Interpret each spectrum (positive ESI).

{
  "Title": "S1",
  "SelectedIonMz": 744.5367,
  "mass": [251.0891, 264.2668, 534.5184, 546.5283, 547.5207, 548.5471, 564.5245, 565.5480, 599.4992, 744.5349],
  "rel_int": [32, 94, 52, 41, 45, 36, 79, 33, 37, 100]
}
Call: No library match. No confident formula. Eluted at 727 s.

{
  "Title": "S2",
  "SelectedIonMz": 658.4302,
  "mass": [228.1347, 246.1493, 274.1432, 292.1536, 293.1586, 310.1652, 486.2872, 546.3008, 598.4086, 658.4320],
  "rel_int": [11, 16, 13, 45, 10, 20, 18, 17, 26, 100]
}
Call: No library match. No confident formula. Mass differences fit C2H4O2 to 598.4086. Eluted at 606 s.

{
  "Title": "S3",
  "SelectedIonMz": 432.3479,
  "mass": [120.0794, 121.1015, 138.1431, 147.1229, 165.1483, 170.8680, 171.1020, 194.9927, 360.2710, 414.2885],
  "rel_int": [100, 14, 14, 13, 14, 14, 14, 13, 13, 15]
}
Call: Ion formula probably C27H46NO3+. Some main peaks are unassigned, so the spectrum may be mixed. Eluted at 577 s.

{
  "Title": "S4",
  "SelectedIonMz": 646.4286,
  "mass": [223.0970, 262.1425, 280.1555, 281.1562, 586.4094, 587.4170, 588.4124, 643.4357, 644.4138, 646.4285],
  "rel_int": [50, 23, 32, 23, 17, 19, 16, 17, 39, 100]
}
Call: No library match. No confident formula. Mass differences fit C2H4O2 to 586.4094. Eluted at 593 s.

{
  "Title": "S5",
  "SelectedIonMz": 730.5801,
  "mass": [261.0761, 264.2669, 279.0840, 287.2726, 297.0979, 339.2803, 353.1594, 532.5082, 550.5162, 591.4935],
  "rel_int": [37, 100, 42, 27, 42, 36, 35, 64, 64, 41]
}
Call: Ion formula probably C41H80NO9+. This scan alone may not settle the call. Eluted at 689 s.

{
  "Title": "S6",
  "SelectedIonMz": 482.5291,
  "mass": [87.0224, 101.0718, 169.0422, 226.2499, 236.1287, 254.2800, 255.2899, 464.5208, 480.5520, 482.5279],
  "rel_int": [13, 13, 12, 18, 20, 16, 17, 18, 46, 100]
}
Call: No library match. No confident formula. Mass differences fit H2O to 464.5208. Small ions: 101.0718 C4H9N2O+. Eluted at 533 s.

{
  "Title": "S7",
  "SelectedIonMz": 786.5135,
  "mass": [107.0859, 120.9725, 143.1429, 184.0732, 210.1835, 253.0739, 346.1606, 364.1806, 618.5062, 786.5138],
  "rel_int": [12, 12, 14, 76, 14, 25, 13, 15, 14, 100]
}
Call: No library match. No confident formula. Small ions: 107.0859 C8H11+. Eluted at 643 s.

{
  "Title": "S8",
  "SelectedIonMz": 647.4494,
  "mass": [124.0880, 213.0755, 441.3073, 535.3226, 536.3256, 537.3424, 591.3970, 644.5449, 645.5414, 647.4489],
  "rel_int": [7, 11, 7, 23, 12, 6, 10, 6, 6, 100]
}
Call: Ion formula probably C36H64NaO8+. Another ion of the same compound would help confirm this. Eluted at 702 s.

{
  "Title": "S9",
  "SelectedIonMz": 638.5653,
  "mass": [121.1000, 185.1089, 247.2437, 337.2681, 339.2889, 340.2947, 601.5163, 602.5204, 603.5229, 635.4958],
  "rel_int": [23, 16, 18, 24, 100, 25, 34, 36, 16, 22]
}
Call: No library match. No confident formula. Eluted at 744 s.

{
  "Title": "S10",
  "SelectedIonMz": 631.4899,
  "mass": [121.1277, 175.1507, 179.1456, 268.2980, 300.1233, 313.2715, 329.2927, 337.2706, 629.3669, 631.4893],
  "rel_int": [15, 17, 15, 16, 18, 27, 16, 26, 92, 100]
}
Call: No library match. No confident formula. Eluted at 743 s.

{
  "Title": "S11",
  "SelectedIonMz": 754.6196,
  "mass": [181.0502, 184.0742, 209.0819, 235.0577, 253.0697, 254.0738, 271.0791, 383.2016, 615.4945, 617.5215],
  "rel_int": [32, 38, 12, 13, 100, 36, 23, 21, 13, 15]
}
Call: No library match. No confident formula. Eluted at 630 s.

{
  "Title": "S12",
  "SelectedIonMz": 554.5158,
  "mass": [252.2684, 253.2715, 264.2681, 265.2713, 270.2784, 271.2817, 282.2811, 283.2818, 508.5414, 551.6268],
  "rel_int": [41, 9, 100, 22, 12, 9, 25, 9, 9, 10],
  "label": ["C17H34N+", "", "C18H34N+", "", "C17H36NO+", "", "", "", "", ""]
}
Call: Probably Cer 34:1;O3, C34H67NO4, as [M+H]+. Estimated probability 0.75. Eluted at 739 s.

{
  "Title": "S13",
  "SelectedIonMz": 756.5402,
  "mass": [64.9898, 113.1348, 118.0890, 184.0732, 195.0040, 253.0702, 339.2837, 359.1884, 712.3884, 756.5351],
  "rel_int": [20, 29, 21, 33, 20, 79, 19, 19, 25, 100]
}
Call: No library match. No confident formula. Eluted at 735 s.

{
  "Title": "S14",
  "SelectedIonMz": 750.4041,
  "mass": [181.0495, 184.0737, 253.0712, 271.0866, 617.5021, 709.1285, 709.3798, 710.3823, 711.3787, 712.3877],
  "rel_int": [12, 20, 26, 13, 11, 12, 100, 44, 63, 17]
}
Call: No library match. No confident formula. Eluted at 657 s.

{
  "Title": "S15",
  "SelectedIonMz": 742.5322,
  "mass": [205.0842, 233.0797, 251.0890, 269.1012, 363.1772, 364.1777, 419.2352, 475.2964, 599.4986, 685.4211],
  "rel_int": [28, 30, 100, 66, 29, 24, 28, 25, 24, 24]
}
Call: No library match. No confident formula. Eluted at 713 s.

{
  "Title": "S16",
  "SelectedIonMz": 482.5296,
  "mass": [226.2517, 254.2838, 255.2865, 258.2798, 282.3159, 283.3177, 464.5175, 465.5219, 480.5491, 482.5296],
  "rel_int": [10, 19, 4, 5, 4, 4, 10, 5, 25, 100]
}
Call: Ion formula probably C32H68NO+. The call may need more than this one scan. Eluted at 783 s.

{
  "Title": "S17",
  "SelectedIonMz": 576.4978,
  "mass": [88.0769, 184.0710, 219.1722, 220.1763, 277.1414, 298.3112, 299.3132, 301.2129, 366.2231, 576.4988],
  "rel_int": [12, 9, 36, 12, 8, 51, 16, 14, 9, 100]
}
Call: Ion formula probably C36H66NO4+. This scan alone may not settle the call. Eluted at 544 s.

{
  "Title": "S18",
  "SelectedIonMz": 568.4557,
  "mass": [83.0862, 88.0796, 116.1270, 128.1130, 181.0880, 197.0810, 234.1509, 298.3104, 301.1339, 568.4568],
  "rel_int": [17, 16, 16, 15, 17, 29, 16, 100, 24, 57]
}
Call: Ion formula probably C33H62NO6+. This scan alone may not settle the call. Eluted at 536 s.

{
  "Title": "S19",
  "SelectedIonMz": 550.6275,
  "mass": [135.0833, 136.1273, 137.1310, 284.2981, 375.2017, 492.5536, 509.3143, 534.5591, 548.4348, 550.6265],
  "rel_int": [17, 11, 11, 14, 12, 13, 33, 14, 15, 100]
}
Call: Ion formula probably C38H80N+. Some main peaks are unassigned, so the spectrum may be mixed. Eluted at 617 s.

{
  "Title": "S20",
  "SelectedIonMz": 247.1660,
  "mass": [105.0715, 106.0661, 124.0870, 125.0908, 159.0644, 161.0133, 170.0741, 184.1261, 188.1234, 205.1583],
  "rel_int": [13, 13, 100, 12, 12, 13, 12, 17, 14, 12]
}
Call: The ion at 124.0870 would be the monomer if this is a proton-bound dimer. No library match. No confident formula. Small ions: 124.0870 C6H10N3+. Eluted at 559 s.

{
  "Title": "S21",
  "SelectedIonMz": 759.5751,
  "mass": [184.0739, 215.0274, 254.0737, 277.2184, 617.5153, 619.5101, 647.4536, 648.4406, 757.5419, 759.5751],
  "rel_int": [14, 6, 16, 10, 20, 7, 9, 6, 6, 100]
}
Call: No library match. No confident formula. Eluted at 669 s.

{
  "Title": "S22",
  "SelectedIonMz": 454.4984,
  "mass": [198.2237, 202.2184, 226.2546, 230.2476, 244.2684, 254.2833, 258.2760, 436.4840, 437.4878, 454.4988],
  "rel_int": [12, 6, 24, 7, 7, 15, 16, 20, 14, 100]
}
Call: Ion formula probably C30H64NO+. Eluted at 750 s.

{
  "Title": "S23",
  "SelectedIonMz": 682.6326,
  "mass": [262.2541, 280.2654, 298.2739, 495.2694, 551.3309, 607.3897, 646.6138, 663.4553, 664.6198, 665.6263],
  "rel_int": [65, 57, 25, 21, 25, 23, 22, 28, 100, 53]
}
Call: Ion formula C42H84NO5+; adduct and structure open. Eluted at 717 s.

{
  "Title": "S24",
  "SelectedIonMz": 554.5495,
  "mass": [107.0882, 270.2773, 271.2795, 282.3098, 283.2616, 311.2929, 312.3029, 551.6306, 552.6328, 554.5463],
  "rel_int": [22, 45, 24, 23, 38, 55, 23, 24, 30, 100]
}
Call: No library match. No confident formula. Eluted at 708 s.

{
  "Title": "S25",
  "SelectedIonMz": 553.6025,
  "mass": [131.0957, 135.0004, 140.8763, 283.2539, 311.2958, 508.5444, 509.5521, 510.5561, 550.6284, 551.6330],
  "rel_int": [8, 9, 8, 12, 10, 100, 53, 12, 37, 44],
  "label": ["", "", "", "", "", "C34H70NO+ (loss of C2H7N)", "", "", "", ""]
}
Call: Ion formula probably C36H77N2O+. Estimated probability 0.58. Eluted at 790 s.

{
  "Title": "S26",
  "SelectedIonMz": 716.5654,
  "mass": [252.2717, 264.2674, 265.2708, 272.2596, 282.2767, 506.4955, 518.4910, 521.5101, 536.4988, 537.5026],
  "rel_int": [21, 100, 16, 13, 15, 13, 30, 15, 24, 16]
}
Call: Ion formula probably C40H78NO9+. This scan alone may not settle the call. Eluted at 652 s.

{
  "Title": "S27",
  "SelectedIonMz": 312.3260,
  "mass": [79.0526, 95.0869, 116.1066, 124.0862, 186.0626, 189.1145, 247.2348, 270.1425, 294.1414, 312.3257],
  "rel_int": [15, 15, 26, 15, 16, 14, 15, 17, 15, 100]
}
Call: Ion formula probably C20H42NO+. Some main peaks are unassigned, so the spectrum may be mixed. Eluted at 609 s.

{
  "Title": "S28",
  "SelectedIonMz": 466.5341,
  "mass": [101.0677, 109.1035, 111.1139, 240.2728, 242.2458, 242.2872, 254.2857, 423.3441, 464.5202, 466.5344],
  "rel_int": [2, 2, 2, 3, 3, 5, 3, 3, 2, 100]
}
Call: Ion formula probably C32H68N+. Eluted at 649 s.

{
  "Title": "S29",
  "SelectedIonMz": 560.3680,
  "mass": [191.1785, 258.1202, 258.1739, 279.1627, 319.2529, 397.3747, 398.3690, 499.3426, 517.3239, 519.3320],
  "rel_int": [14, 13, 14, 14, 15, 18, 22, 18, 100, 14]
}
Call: Ion formula probably C27H56NNaO7P+. Eluted at 537 s.

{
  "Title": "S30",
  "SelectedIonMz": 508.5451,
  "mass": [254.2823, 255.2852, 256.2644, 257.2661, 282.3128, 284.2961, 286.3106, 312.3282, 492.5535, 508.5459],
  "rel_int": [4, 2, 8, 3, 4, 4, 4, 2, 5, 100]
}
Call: Ion formula C34H70NO+; adduct and structure open. Eluted at 738 s.

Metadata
Organism listed for the study: Homo sapiens
Acquired on: maXis
Sample metadata: material: fermented food
Data set: CF Sputum vs. Food
Accession: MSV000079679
